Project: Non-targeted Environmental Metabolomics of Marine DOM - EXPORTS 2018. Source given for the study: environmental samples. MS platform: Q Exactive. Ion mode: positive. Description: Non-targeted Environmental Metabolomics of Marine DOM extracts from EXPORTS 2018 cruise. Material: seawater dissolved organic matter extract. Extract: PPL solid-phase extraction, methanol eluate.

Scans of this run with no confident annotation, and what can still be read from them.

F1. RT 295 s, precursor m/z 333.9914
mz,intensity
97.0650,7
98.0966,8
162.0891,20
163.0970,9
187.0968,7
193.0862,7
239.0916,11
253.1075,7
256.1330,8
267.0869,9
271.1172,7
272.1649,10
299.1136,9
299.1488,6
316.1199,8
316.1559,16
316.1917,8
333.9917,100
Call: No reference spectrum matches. No confident formula. Small ions: 98.0966 C6H12N+, 97.0650 C6H9O+.

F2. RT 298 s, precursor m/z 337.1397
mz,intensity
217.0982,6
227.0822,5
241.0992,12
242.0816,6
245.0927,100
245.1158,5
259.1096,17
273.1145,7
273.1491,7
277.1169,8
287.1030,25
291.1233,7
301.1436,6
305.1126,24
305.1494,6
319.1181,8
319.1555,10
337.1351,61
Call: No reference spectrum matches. Candidate ion formulas, none certain: C16H21N2O6+ (49% of fragment height). Mass differences fit CH4O to 305.1126.

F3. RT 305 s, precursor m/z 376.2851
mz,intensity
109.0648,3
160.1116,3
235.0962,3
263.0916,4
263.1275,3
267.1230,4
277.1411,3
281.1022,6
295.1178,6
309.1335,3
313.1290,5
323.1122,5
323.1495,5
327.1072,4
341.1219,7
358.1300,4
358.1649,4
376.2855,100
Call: Composition C23H38NO3+; not identified further. This scan alone may not settle the call.
